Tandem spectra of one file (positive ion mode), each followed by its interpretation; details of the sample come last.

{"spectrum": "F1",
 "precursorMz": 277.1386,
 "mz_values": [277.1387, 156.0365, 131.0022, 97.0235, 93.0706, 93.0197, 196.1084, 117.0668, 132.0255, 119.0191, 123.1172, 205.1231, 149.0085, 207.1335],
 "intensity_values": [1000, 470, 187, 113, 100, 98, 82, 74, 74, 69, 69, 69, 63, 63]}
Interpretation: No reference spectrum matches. No formula scored well. Eluted at 6.9 min.

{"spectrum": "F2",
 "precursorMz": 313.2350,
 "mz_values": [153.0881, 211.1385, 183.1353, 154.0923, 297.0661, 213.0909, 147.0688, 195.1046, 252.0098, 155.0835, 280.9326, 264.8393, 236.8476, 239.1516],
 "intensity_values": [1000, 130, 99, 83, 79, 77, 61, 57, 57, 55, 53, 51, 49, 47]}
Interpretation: Tentative composition C18H33O4+. A better scan would help confirm this. Some main peaks are unassigned, so the spectrum may be mixed. Eluted at 7.9 min.

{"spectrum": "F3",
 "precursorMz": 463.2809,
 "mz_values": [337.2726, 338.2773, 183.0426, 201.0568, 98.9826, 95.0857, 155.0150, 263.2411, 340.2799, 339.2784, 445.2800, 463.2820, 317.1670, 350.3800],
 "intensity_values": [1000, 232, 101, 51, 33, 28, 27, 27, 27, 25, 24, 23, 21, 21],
 "label": ["C21H37O3+ (loss of C2H7O4P)", "", "", "", "", "", "", "", "", "", "", "C23H44O7P+ (precursor)", "", ""]}
Interpretation: [M+H]+ of C23H43O7P; a weak lead is CCCCCC=CCC=CCCCCCCCC(=O)OCC(O)COP(=O)(O)OCC or something close to it. A better scan would help confirm this. Confidence 0.65. Eluted at 8.0 min.
Chance of each structure for C23H43O7P [M+H]+: CCCCCC=CCC=CCCCCCCCC(=O)OCC(O)COP(=O)(O)OCC (0.65) | none of these (0.35)

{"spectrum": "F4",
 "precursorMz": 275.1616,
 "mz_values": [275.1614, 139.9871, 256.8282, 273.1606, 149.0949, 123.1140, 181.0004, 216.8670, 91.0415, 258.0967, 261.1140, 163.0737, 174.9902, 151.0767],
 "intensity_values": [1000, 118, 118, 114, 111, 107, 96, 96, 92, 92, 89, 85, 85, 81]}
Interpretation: Composition C15H24NaO3+; not identified further. Another ion of the same compound would help confirm this. Eluted at 7.1 min.

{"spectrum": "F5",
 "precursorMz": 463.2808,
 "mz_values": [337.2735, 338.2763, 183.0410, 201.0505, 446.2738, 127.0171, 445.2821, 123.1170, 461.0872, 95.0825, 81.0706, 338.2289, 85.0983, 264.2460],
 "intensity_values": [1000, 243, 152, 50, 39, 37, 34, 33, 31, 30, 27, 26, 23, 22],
 "label": ["C21H37O3+ (loss of C2H7O4P)", "", "C5H12O5P+", "C5H14O6P+", "", "", "", "", "", "", "", "", "", ""]}
Interpretation: [M+H]+ of C23H43O7P; a weak lead is CCCCCC=CCC=CCCCCCCCC(=O)OCC(O)COP(=O)(O)OCC or something close to it. Likely class: Glycerophospholipids. Confidence 0.52. Eluted at 8.0 min.
Chance of each structure for C23H43O7P [M+H]+: CCCCCC=CCC=CCCCCCCCC(=O)OCC(O)COP(=O)(O)OCC (0.41) | CCCCCC=CCC=CCCCCCCCC(=O)OC(CO)COP(=O)(O)OCC (in silico) (0.05) | none of these (0.54)

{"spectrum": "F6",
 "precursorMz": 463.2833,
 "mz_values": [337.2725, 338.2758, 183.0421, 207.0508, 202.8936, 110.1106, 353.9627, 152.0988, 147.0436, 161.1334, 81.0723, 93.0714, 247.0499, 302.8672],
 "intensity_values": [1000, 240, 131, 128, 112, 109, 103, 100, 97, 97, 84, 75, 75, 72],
 "label": ["C21H37O3+ (loss of C2H7O4P)", "", "", "", "", "", "", "", "C9H7O2+", "C12H17+", "", "", "", ""]}
Interpretation: [M+H]+ of C23H43O7P; probably CCCCCC=CCC=CCCCCCCCC(=O)OCC(O)COP(=O)(O)OCC or a near isomer. Confidence 0.73. Eluted at 8.0 min.
Chance of each structure for C23H43O7P [M+H]+: CCCCCC=CCC=CCCCCCCCC(=O)OCC(O)COP(=O)(O)OCC (0.73) | none of these (0.27)

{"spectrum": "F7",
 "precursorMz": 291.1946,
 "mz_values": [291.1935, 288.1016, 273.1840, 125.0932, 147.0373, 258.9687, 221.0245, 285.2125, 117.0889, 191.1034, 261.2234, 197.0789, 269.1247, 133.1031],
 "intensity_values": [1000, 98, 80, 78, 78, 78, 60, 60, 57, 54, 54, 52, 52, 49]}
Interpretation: Tentative composition C18H27O3+. A better scan would help confirm this. Eluted at 6.5 min.

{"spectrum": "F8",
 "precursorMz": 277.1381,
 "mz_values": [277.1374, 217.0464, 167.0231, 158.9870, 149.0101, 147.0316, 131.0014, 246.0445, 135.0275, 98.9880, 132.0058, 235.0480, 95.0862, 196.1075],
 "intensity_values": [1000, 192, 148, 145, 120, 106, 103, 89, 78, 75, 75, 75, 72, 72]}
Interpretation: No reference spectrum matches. No formula scored well. Eluted at 7.1 min.

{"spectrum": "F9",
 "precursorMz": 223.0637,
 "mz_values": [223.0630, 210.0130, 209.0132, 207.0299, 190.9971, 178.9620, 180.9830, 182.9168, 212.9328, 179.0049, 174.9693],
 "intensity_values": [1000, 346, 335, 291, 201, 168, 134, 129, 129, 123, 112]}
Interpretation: Reads as siloxane background ion. A better scan would help confirm this. Confidence 0.93. Eluted at 6.6 min.

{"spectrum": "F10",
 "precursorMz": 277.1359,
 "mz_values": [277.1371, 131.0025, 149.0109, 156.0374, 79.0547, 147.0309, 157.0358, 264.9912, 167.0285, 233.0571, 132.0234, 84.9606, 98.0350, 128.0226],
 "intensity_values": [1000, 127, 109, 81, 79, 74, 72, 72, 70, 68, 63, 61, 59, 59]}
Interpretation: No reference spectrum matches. No formula scored well. Eluted at 7.0 min.

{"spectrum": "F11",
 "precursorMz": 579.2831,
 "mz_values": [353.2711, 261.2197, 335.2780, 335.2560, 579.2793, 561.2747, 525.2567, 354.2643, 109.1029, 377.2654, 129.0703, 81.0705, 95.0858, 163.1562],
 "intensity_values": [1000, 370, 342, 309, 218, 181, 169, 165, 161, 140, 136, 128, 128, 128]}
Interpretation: Tentative composition C27H47O11S+. Eluted at 6.4 min.

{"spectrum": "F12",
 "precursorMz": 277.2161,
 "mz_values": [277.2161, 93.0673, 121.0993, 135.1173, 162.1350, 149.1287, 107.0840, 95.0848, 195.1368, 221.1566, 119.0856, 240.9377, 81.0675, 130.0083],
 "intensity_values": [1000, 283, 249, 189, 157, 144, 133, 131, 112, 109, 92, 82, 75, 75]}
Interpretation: Composition C18H29O2+; not identified further. Eluted at 6.9 min.

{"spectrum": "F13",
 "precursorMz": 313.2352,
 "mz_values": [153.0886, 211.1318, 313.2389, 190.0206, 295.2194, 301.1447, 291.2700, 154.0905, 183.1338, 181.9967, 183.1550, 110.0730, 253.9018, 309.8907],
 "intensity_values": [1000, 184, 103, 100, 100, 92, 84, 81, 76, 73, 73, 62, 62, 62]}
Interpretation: Tentative composition C18H33O4+. A better scan would help confirm this. Some main peaks are unassigned, so the spectrum may be mixed. Eluted at 7.9 min.

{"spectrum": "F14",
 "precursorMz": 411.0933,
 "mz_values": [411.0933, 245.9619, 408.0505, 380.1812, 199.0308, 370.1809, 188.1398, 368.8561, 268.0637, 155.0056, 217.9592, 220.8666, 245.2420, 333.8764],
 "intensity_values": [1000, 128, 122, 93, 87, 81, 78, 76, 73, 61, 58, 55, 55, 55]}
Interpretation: Tentative composition C22H16N2NaO5+. A better scan would help confirm this. Eluted at 8.0 min.

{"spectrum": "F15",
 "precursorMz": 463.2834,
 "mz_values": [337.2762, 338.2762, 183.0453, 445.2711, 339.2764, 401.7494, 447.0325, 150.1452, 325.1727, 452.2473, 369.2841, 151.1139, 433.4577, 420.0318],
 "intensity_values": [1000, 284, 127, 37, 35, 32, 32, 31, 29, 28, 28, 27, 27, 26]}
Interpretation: Tentative composition C23H44O7P+. A better scan would help confirm this. Eluted at 8.0 min.

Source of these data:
Source: Citrus medica
Acquired on: maXis 4G
Preparation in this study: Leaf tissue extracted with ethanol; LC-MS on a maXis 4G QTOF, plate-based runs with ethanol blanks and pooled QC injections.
This injection: extract: ethanol; strain: Citron; material: leaf
Dataset: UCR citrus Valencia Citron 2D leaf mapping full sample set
